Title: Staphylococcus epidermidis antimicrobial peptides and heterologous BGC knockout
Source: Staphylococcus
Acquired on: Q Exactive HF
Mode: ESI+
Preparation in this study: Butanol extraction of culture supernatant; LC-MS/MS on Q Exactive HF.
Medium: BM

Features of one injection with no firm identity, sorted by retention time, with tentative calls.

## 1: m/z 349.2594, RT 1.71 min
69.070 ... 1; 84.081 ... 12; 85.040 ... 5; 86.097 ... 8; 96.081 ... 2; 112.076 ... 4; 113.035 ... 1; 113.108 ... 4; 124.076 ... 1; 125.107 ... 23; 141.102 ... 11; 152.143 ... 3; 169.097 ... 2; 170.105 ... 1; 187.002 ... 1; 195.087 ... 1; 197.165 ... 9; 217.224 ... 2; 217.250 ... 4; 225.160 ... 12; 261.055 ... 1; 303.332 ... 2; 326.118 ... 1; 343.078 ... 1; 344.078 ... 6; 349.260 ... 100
Candidate ion formulas, none certain: C19H33N4O2+, score 0.29. Small ions: 169.097 C8H13N2O2+, 152.143 C10H18N+, 141.102 C7H13N2O+, 125.107 C7H13N2+, 113.108 C6H13N2+, 112.076 C6H10NO+, 96.081 C6H10N+, 86.097 C5H12N+, 85.040 C3H5N2O+, 84.081 C5H10N+.

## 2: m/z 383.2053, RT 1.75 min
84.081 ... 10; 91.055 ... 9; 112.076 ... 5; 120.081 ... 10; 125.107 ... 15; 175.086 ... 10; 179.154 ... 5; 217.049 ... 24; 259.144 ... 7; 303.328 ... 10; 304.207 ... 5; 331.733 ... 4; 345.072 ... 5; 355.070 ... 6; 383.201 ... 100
Small ions: 120.081 C8H10N+, 112.076 C6H10NO+, 91.055 C7H7+, 84.081 C5H10N+.

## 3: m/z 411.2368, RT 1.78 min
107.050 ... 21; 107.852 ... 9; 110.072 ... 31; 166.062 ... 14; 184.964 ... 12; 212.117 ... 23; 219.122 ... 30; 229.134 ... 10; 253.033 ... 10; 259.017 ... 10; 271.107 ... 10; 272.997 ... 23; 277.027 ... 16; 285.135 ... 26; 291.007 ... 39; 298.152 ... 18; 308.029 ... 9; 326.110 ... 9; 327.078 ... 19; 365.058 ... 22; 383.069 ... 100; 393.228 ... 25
Mass differences fit H2O to 393.228. Small ions: 110.072 C5H8N3+, 107.050 C7H7O+.

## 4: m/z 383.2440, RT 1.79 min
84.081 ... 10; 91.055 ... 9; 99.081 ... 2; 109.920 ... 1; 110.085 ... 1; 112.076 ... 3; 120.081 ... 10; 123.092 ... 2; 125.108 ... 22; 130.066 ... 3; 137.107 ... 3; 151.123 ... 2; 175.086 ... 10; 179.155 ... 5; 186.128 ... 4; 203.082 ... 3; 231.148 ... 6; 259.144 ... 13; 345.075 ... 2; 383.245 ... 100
Small ions: 151.123 C9H15N2+, 137.107 C8H13N2+, 130.066 C9H8N+, 125.108 C7H13N2+, 123.092 C7H11N2+, 120.081 C8H10N+, 112.076 C6H10NO+, 91.055 C7H7+, 84.081 C5H10N+.

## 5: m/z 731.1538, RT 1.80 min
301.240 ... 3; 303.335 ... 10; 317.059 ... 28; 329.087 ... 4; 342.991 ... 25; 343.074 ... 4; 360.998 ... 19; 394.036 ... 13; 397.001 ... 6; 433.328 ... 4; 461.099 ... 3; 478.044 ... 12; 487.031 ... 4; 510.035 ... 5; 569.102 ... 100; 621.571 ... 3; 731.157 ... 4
Mass differences fit C6H10O5 to 569.102.

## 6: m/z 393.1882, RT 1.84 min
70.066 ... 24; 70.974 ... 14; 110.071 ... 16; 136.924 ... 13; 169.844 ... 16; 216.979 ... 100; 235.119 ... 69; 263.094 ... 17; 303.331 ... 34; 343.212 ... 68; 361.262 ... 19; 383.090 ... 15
Small ions: 110.071 C5H8N3+, 70.066 C4H8N+.

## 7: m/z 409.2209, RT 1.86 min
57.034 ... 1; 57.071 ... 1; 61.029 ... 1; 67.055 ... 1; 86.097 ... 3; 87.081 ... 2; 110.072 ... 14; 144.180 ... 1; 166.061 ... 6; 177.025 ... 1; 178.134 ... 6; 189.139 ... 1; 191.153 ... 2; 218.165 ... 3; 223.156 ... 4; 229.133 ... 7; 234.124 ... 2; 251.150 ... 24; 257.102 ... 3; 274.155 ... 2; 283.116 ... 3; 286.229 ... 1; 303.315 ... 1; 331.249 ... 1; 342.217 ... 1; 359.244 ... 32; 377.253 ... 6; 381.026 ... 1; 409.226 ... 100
Small ions: 110.072 C5H8N3+, 87.081 C5H11O+, 86.097 C5H12N+.

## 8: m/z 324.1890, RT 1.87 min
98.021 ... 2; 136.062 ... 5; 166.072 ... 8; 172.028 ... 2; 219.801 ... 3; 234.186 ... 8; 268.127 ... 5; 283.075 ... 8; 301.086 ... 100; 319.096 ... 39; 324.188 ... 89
Small ions: 136.062 C5H6N5+.
